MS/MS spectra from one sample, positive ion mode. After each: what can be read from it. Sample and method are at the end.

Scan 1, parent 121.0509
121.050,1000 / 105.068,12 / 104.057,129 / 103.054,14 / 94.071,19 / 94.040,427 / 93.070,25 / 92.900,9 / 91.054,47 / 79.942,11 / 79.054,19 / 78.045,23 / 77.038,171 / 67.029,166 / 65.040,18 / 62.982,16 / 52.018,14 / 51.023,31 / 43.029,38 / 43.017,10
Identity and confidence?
[M+H]+ of C5H4N4; best candidate, uncertain: Purine, c1ncc2nc[nH]c2n1. The call may need more than this one scan.
Candidates for C5H4N4 [M+H]+, with the chance of each: Purine, c1ncc2nc[nH]c2n1, p=59%; something else, p=41%
Peaks: 121.050 = precursor; 94.040 = C4H4N3+ loss of HCN; 67.029 = C3H3N2+ loss of C2H2N2

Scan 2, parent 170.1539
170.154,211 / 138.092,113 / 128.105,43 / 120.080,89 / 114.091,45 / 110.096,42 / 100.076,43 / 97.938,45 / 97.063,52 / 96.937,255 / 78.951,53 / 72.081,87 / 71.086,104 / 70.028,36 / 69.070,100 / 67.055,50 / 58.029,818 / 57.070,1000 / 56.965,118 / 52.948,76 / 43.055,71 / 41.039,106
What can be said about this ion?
Tentative composition C10H20NO+.
Peaks: 170.154 = precursor; 114.091 = C6H12NO+ loss of C4H8; 110.096 = C7H12N+ loss of C3H8O; 100.076 = C5H10NO+ loss of C5H10; 72.081 = C4H10N+ loss of C6H10O; 71.086 = C5H11+ loss of C5H9NO; 69.070 = C5H9+ loss of C5H11NO; 67.055 = C5H7+ loss of C5H13NO; 58.029 = C2H4NO+ loss of C8H16; 57.070 = C4H9+ loss of C6H11NO; 43.055 = C3H7+ loss of C7H13NO; 41.039 = C3H5+ loss of C7H15NO

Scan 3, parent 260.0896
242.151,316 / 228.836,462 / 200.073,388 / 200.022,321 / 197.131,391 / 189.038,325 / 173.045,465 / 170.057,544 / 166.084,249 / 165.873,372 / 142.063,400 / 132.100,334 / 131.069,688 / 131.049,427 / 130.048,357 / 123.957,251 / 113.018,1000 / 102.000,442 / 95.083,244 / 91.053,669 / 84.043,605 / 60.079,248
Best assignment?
Tentative composition C12H15NNaO4+. A better scan would help confirm this. Some main peaks are unassigned, so the spectrum may be mixed.

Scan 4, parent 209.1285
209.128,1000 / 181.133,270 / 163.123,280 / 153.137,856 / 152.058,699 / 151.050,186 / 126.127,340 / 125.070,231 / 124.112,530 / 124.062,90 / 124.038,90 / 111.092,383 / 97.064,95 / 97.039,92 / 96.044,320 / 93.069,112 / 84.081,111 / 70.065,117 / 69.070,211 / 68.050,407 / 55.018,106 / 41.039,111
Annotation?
Tentative composition C11H17N2O2+.
Peaks: 209.128 = precursor; 181.133 = C10H17N2O+ loss of CO; 163.123 = C10H15N2+ loss of CH2O2; 152.058 = C7H8N2O2+•; 151.050 = C7H7N2O2+ loss of C4H10; 126.127 = C8H16N+ loss of C3HNO2; 125.070 = C6H9N2O+ loss of C5H8O; 124.112 = C8H14N+ loss of C3H3NO2; 124.038 = C6H6NO2+ loss of C5H11N; 111.092 = C6H11N2+ loss of C5H6O2; 97.064 = C6H9O+ loss of C5H8N2O; 97.039 = C4H5N2O+ loss of C7H12O; 96.044 = C5H6NO+ loss of C6H11NO; 93.069 = C7H9+ loss of C4H8N2O2; 84.081 = C5H10N+ loss of C6H7NO2; 70.065 = C4H8N+ loss of C7H9NO2; 69.070 = C5H9+ loss of C6H8N2O2; 68.050 = C4H6N+ loss of C7H11NO2; 55.018 = C3H3O+ loss of C8H14N2O; 41.039 = C3H5+ loss of C8H12N2O2

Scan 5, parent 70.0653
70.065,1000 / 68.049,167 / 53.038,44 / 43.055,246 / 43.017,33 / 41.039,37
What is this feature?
Ion formula C4H8N+; adduct and structure open.
Peaks: 70.065 = precursor; 53.038 = C4H5+ loss of NH3; 43.055 = C3H7+ loss of HCN; 41.039 = C3H5+ loss of CH3N

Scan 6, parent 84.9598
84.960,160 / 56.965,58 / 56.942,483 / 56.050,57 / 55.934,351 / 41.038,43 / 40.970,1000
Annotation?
Reads as inorganic or metal-containing ion.

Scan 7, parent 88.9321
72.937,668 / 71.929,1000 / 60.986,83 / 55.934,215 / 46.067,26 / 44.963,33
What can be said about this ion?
Reads as inorganic or metal-containing ion.

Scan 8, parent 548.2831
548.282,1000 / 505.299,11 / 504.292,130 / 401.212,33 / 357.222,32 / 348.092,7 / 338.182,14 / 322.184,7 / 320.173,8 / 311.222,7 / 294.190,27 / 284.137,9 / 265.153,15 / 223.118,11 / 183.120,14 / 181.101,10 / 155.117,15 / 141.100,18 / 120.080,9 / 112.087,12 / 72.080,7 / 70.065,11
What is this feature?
Losses from the precursor: CO2 to 504.292. Fragments with one fitting formula: 120.080 C8H10N+, 112.087 C5H10N3+, 72.080 C4H10N+, 70.065 C4H8N+. Formula: undetermined. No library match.

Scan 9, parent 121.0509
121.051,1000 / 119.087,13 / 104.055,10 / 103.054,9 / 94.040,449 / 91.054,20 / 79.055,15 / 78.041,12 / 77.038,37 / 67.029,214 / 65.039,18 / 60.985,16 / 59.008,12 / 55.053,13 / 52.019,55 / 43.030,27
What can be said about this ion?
Likely Purine, c1ncc2nc[nH]c2n1 (C5H4N4, [M+H]+).
Candidates for C5H4N4 [M+H]+, with the chance of each: Purine, c1ncc2nc[nH]c2n1, p=84%; something else, p=16%
Peaks: 121.051 = precursor; 94.040 = C4H4N3+ loss of HCN; 67.029 = C3H3N2+ loss of C2H2N2; 52.019 = C3H2N+ loss of C2H3N3

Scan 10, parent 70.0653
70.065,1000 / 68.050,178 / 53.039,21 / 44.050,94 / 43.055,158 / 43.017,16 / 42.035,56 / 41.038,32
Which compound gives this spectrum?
Tentative composition C4H8N+.

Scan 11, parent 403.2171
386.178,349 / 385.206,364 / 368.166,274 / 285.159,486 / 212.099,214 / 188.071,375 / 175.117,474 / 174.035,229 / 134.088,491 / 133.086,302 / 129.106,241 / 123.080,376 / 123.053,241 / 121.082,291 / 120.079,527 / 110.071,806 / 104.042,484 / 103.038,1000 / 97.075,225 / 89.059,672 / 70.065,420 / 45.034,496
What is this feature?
Losses from the precursor: H2O to 385.206. Fragments with one fitting formula: 133.086 C6H13O3+, 123.080 C8H11O+, 110.071 C5H8N3+, 103.038 C4H7O3+, 89.059 C4H9O2+, 70.065 C4H8N+, 45.034 C2H5O+. Formula: undetermined. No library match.

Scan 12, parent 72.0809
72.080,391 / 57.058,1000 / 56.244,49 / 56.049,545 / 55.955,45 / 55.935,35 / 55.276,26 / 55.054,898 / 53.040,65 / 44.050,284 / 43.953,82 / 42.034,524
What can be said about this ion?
C4H10N+; most likely C4H9N as [M+H]+. No structure assigned.
Peaks: 72.080 = precursor; 56.049 = C3H6N+ loss of CH4; 55.054 = C4H7+ loss of NH3; 44.050 = C2H6N+ loss of C2H4; 42.034 = C2H4N+ loss of C2H6

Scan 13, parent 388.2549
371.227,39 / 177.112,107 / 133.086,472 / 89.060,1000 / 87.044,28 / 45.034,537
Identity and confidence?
Likely Octaethylene glycol, OCCOCCOCCOCCOCCOCCOCCOCCO (C16H34O9, [M+NH4]+). Likely class: Organooxygen compounds.
Candidates for C16H34O9 [M+NH4]+, with the chance of each: Octaethylene glycol, OCCOCCOCCOCCOCCOCCOCCOCCO, p=87%; something else, p=13%
Peaks: 177.112 = C8H17O4+; 133.086 = C6H13O3+; 89.060 = C4H9O2+; 45.034 = C2H5O+

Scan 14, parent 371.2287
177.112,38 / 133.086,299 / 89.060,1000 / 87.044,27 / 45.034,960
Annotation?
Likely Octaethylene glycol, OCCOCCOCCOCCOCCOCCOCCOCCO (C16H34O9, [M+H]+). Likely class: Organooxygen compounds.
Candidates for C16H34O9 [M+H]+, with the chance of each: Octaethylene glycol, OCCOCCOCCOCCOCCOCCOCCOCCO, p=85%; something else, p=15%
Peaks: 133.086 = C6H13O3+; 89.060 = C4H9O2+; 45.034 = C2H5O+

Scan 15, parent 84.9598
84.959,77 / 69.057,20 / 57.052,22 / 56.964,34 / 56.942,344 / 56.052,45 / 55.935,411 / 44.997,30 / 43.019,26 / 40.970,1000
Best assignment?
Reads as inorganic or metal-containing ion.

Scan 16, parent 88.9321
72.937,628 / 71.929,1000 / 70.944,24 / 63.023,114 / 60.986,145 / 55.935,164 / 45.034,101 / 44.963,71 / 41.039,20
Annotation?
Reads as inorganic or metal-containing ion.

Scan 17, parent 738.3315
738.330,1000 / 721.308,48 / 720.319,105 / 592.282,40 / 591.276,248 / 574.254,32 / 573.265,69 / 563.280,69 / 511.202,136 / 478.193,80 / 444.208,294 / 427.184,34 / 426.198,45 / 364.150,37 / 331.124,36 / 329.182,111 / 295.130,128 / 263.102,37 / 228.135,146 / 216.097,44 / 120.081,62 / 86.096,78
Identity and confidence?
C32H48N7O13+; most likely C32H47N7O13 as [M+H]+. No structure assigned.
Candidates for C32H47N7O13 [M+H]+, with the chance of each: CCC(C)C(N)C(=O)NC(CC(N)=O)C(=O)NC(C(=O)NC(CC(=O)O)C(=O)NC(Cc1ccccc1)C(=O)NC(CCC(=O)O)C(=O)O)C(C)O (in silico), p=8%; CC(C)CC(N)C(=O)NC(CC(N)=O)C(=O)NC(C(=O)NC(CC(=O)O)C(=O)NC(Cc1ccccc1)C(=O)NC(CCC(=O)O)C(=O)O)C(C)O (in silico), p=4%; something else, p=88%
Peaks: 738.330 = precursor; 720.319 = C32H46N7O12+ loss of H2O; 511.202 = C22H31N4O10+; 329.182 = C14H25N4O5+; 263.102 = C13H15N2O4+; 228.135 = C10H18N3O3+; 216.097 = C8H14N3O4+; 120.081 = C8H10N+; 86.096 = C5H12N+

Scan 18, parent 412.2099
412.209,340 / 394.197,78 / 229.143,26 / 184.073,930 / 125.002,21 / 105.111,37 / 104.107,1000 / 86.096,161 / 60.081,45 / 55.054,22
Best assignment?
Tentatively the lipid LPC 9:1;O (C17H34NO8P, [M+H]+).
Peaks: 412.209 = precursor; 394.197 = C17H33NO7P+ loss of H2O; 184.073 = C5H15NO4P+; 104.107 = C5H14NO+; 86.096 = C5H12N+; 60.081 = C3H10N+

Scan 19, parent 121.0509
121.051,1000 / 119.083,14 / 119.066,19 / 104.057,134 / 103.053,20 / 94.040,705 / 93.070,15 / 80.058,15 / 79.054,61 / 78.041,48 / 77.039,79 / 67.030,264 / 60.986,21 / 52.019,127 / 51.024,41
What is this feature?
[M+H]+ of C5H4N4; best candidate, uncertain: Purine, c1ncc2nc[nH]c2n1. The call may need more than this one scan.
Candidates for C5H4N4 [M+H]+, with the chance of each: Purine, c1ncc2nc[nH]c2n1, p=59%; something else, p=41%
Peaks: 121.051 = precursor; 94.040 = C4H4N3+ loss of HCN; 67.030 = C3H3N2+ loss of C2H2N2; 52.019 = C3H2N+ loss of C2H3N3

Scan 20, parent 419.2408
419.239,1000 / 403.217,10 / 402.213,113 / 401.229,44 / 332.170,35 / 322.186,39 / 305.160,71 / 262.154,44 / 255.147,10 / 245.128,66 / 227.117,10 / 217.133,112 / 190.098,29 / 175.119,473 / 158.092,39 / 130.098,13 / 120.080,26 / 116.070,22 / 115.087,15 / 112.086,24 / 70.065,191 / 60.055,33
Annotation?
Likely prolylphenylalanylarginine, NC(N)=NCCCC(NC(=O)C(Cc1ccccc1)NC(=O)C1CCCN1)C(=O)O or a close isomer (C20H30N6O4, [M+H]+). Likely class: Polypeptides.
Candidates for C20H30N6O4 [M+H]+, with the chance of each: prolylphenylalanylarginine, NC(N)=NCCCC(NC(=O)C(Cc1ccccc1)NC(=O)C1CCCN1)C(=O)O, p=76%; something else, p=24%
Peaks: 419.239 = precursor; 402.213 = C20H28N5O4+ loss of NH3; 401.229 = C20H29N6O3+ loss of H2O; 332.170 = C16H22N5O3+ loss of C4H9NO; 322.186 = C15H24N5O3+ loss of C5H7NO; 305.160 = C15H21N4O3+ loss of C5H10N2O; 262.154 = C14H20N3O2+ loss of C6H11N3O2; 245.128 = C14H17N2O2+ loss of C6H14N4O2; 217.133 = C13H17N2O+; 175.119 = C6H15N4O2+; 158.092 = C6H12N3O2+; 120.080 = C8H10N+; 116.070 = C5H10NO2+; 112.086 = C5H10N3+; 70.065 = C4H8N+

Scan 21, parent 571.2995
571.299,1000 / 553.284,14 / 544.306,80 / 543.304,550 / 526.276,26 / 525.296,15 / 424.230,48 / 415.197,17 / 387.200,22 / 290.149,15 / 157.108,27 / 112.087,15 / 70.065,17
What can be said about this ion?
Tentative composition C27H39N8O6+. Likely class: Carboxylic acids and derivatives.
Candidates for C27H38N8O6 [M+H]+, with the chance of each: N=C(N)NCCCC1NC(=O)C2CCCN2C(=O)CNC(=O)C2CC(O)CN2C(=O)C(Cc2ccccc2)NC1=O (in silico), p=5%; N=C(N)NCCCC1NC(=O)C2CCCN2C(=O)C(Cc2ccc(O)cc2)NC(=O)CNC(=O)C2CCCN2C1=O (in silico), p=5%; something else, p=90%
Peaks: 571.299 = precursor; 543.304 = C26H39N8O5+ loss of CO; 526.276 = C26H36N7O5+ loss of CH3NO; 424.230 = C18H30N7O5+ loss of C9H9NO; 157.108 = C6H13N4O+

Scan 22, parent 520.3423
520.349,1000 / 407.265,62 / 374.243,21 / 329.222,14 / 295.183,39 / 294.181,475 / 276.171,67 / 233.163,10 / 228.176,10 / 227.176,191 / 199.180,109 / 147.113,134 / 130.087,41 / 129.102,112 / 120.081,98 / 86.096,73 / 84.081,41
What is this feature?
Fragments with one fitting formula: 147.113 C6H15N2O2+, 130.087 C6H12NO2+, 129.102 C6H13N2O+, 120.081 C8H10N+, 86.096 C5H12N+, 84.081 C5H10N+. Formula: undetermined. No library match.

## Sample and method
Organism: Homo sapiens
Acquired on: 6545 Q-TOF LC/MS
Dose: 50 uL injection
Data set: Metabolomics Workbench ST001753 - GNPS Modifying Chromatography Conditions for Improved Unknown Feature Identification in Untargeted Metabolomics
Tags: GNPS
Repository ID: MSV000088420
